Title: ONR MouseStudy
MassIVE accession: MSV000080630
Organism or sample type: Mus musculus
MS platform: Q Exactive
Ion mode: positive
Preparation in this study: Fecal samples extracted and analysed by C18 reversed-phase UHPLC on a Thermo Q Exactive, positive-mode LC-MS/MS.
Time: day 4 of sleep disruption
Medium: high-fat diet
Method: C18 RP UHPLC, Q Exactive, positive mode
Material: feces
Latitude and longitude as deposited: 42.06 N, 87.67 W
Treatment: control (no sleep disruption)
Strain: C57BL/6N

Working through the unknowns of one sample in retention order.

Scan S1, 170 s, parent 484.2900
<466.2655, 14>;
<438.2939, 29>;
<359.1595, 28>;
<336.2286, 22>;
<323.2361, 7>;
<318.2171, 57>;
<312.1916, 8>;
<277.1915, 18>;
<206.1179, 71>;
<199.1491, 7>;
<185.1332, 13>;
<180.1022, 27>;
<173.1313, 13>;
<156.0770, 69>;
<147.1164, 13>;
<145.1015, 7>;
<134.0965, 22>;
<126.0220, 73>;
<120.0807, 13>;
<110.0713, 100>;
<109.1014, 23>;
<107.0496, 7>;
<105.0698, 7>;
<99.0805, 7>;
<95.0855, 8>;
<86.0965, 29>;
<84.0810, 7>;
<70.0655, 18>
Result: Small ions: 147.1164 C11H15+, 134.0965 C9H12N+, 120.0807 C8H10N+, 109.1014 C8H13+, 105.0698 C8H9+, 95.0855 C7H11+, 86.0965 C5H12N+, 70.0655 C4H8N+. No confident formula. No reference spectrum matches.

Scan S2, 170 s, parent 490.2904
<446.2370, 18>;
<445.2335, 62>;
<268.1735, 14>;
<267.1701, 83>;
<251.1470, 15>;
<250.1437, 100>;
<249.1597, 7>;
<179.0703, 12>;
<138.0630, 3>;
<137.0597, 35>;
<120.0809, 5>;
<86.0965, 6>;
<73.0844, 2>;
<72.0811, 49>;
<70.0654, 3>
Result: Neutral losses: C2H7N to 445.2335. Best ion formula, uncertain: C26H40N3O6+.

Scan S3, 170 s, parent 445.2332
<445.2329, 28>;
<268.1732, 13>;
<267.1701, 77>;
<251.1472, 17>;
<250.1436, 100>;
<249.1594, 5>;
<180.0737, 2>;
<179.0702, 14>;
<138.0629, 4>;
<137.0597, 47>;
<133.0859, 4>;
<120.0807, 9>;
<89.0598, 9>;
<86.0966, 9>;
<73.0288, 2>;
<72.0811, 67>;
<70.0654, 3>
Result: [M+H]+ of C24H32N2O6; best candidate, uncertain: JBIR-94, COc1cc(CCC(=O)NCCCCNC(=O)CCc2ccc(O)c(OC)c2)ccc1O. Class: Phenols.
Structure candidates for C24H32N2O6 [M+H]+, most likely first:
- JBIR-94, COc1cc(CCC(=O)NCCCCNC(=O)CCc2ccc(O)c(OC)c2)ccc1O 69%
- something else 31%

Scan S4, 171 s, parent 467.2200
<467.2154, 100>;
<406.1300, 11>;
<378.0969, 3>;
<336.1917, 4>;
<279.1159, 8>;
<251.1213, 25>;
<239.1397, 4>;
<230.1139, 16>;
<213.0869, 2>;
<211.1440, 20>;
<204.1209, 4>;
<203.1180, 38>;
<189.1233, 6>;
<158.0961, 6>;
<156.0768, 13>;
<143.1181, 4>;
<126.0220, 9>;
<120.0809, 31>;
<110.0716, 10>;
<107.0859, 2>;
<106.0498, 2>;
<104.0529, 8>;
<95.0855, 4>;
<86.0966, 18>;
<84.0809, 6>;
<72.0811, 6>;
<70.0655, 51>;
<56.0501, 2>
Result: Small ions: 158.0961 C11H12N+, 120.0809 C8H10N+, 95.0855 C7H11+, 86.0966 C5H12N+, 84.0809 C5H10N+, 72.0811 C4H10N+, 70.0655 C4H8N+. Candidate ion formulas, none certain: C23H35N2O6S+, score 0.10. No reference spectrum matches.

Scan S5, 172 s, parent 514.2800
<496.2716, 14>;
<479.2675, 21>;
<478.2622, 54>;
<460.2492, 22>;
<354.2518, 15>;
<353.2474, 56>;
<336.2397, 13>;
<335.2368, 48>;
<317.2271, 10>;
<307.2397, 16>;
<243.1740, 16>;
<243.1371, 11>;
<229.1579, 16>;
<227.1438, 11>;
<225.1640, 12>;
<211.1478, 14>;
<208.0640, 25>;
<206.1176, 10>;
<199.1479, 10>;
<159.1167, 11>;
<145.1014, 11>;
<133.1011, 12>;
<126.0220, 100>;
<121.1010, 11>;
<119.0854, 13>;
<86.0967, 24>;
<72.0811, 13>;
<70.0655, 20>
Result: Neutral losses: H2O to 496.2716, 3 H2O to 460.2492. [M+H]+ of C26H43NO7S; best candidate, uncertain: 7-oxo-taurodeoxycholate, CC(CCC(=O)NCCS(=O)(=O)O)C1CCC2C3C(=O)CC4CC(O)CCC4(C)C3CC(O)C12C. Class: Steroids and steroid derivatives.
Structure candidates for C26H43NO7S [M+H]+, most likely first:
- 7-oxo-taurodeoxycholate, CC(CCC(=O)NCCS(=O)(=O)O)C1CCC2C3C(=O)CC4CC(O)CCC4(C)C3CC(O)C12C 65%
- something else 35%

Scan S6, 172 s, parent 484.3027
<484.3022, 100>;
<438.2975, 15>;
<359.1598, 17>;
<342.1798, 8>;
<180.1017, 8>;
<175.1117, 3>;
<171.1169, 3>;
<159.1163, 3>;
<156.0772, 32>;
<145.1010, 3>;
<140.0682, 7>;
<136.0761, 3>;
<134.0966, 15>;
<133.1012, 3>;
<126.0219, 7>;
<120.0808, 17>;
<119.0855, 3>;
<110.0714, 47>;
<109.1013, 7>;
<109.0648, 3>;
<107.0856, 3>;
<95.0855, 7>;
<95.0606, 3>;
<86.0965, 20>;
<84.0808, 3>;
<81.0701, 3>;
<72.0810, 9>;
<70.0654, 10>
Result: Neutral losses: CH2O2 to 438.2975. C24H42N3O7+; most likely C24H41N3O7 as [M+H]+. No structure assigned. Class: Carboxylic acids and derivatives. This scan alone may not settle the call.

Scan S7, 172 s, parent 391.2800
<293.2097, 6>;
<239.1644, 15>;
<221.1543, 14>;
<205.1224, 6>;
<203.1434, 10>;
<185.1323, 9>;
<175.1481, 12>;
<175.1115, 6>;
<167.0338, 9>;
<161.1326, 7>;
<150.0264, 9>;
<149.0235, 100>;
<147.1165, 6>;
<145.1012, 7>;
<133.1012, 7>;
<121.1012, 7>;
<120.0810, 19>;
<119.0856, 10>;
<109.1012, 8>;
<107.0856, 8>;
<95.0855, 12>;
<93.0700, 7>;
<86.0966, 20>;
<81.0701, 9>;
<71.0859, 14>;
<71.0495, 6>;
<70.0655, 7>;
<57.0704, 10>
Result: Small ions: 120.0810 C8H10N+, 119.0856 C9H11+, 107.0856 C8H11+, 95.0855 C7H11+, 86.0966 C5H12N+, 81.0701 C6H9+, 71.0859 C5H11+, 57.0704 C4H9+. No confident formula. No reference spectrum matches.

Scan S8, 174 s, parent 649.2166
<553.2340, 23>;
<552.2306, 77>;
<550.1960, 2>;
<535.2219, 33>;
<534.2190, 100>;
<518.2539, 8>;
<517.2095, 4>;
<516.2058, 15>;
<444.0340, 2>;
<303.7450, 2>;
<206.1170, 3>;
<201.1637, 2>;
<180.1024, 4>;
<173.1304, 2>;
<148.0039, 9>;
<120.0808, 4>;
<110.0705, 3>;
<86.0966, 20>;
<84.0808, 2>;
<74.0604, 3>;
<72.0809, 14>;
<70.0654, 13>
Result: Small ions: 86.0966 C5H12N+, 72.0809 C4H10N+, 70.0654 C4H8N+. No confident formula. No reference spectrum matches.

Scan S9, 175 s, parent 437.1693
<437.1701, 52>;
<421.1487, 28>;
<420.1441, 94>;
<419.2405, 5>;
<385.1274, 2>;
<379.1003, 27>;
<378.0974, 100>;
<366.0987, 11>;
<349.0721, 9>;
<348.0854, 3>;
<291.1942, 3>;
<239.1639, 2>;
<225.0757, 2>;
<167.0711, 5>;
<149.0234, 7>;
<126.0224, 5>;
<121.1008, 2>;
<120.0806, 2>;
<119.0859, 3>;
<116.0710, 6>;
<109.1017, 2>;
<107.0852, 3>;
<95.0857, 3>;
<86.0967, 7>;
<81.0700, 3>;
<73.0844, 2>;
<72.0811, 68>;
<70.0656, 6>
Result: Neutral losses: NH3 to 420.1441, C3H9N to 378.0974. Best ion formula, uncertain: C24H25N2O6+. This scan alone may not settle the call.

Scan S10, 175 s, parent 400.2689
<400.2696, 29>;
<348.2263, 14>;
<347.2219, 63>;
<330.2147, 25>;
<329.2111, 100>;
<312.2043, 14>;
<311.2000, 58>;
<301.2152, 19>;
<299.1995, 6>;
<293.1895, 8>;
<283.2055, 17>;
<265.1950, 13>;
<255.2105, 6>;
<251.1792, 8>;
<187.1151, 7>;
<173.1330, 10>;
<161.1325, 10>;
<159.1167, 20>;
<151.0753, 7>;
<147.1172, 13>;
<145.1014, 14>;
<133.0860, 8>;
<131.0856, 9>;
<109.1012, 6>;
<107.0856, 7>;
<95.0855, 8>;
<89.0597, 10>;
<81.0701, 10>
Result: C21H38NO6+; most likely C21H34O6 as [M+NH4]+. No structure assigned. Class: Steroids and steroid derivatives.

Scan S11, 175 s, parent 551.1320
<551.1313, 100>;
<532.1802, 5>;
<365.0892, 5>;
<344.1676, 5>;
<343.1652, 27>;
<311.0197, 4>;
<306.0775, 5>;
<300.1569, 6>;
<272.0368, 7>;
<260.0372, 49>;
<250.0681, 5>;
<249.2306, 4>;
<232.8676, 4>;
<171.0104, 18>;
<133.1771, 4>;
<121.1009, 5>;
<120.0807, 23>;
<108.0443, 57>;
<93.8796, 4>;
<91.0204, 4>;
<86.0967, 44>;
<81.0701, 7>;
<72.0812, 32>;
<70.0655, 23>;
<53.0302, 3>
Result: Small ions: 121.1009 C9H13+, 120.0807 C8H10N+, 86.0967 C5H12N+, 81.0701 C6H9+, 72.0812 C4H10N+, 70.0655 C4H8N+. No confident formula. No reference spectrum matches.

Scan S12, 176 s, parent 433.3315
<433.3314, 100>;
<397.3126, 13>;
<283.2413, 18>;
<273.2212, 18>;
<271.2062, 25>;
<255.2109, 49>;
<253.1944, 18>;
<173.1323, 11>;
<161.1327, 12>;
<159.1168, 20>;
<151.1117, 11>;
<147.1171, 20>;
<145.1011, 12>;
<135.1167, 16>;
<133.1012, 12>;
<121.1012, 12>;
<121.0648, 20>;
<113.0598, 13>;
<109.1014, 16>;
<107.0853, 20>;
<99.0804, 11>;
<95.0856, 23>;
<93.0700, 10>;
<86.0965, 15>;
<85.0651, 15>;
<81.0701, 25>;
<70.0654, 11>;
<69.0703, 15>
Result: Neutral losses: 2 H2O to 397.3126. Small ions: 159.1168 C12H15+, 147.1171 C11H15+, 135.1167 C10H15+, 109.1014 C8H13+, 107.0853 C8H11+, 95.0856 C7H11+, 81.0701 C6H9+, 69.0703 C5H9+. No confident formula. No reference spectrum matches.

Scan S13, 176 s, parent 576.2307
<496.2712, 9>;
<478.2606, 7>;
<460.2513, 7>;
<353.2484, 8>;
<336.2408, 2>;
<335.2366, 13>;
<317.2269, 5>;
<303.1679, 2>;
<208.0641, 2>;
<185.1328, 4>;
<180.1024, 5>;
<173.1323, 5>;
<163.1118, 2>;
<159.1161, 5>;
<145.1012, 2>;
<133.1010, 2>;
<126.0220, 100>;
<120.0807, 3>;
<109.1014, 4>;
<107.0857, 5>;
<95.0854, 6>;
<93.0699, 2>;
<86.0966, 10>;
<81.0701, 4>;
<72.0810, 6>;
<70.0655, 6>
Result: Best ion formula, uncertain: C26H42NO9S2+. This ion alone may not settle the call.

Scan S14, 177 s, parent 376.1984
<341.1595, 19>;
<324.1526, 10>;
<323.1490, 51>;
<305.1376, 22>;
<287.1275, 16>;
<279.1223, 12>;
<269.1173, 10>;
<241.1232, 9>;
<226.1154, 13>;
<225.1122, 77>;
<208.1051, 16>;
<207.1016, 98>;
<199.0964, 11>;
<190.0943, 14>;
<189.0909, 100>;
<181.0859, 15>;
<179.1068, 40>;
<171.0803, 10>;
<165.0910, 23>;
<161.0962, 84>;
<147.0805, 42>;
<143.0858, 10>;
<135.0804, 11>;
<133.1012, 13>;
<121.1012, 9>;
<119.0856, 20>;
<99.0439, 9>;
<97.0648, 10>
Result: Best ion formula, uncertain: C17H30NO8+.

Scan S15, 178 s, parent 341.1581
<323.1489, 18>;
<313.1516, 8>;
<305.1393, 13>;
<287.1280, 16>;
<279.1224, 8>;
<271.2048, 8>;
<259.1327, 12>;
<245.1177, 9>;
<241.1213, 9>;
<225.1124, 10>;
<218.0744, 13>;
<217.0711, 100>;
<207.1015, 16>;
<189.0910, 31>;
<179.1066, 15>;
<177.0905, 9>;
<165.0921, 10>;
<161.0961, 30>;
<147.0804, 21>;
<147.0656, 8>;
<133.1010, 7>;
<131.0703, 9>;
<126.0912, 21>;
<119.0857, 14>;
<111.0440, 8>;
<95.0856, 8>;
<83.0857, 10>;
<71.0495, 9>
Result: Neutral losses: H2O to 323.1489, 3 H2O to 287.1280, C6H10O5 to 179.1066, C6H12O6 to 161.0961. Best ion formula, uncertain: C15H26NaO7+. The call may need more than this one scan.

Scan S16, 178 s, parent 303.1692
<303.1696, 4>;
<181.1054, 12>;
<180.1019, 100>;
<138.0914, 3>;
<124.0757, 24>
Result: Best ion formula, uncertain: C17H23N2O3+.

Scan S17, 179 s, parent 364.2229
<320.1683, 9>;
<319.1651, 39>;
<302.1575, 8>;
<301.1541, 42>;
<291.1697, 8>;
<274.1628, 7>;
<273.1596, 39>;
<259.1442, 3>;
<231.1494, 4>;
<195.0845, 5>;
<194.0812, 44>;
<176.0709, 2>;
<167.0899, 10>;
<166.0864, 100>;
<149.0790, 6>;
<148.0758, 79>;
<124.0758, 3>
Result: Neutral losses: C2H7N to 319.1651, C3H9NO2 to 273.1596. Candidate ion formulas, none certain: C19H30N3O4+, score 0.35. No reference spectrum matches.

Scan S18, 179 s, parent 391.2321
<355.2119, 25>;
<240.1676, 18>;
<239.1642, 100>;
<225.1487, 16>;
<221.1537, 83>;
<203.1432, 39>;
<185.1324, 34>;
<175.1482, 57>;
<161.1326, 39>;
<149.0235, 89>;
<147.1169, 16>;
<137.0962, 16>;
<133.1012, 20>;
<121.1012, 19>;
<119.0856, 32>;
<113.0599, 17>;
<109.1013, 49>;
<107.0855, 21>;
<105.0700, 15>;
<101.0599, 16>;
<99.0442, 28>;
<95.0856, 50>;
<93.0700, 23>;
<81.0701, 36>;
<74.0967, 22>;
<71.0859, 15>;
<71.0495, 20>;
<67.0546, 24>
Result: Neutral losses: 2 H2O to 355.2119. Small ions: 161.1326 C12H17+, 119.0856 C9H11+, 109.1013 C8H13+, 95.0856 C7H11+, 93.0700 C7H9+, 81.0701 C6H9+, 74.0967 C4H12N+, 67.0546 C5H7+. No confident formula. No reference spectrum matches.

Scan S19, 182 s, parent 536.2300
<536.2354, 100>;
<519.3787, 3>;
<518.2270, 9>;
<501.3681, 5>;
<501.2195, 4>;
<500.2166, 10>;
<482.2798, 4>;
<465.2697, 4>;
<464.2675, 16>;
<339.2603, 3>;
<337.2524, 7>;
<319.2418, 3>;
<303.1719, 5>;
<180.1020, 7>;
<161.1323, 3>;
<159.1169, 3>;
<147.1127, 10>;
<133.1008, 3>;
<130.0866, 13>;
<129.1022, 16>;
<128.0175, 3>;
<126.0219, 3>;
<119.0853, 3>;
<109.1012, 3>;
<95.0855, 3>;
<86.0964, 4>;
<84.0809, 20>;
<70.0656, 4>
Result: Small ions: 159.1169 C12H15+, 147.1127 C6H15N2O2+, 133.1008 C10H13+, 119.0853 C9H11+, 109.1012 C8H13+, 86.0964 C5H12N+, 84.0809 C5H10N+, 70.0656 C4H8N+. No confident formula. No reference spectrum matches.
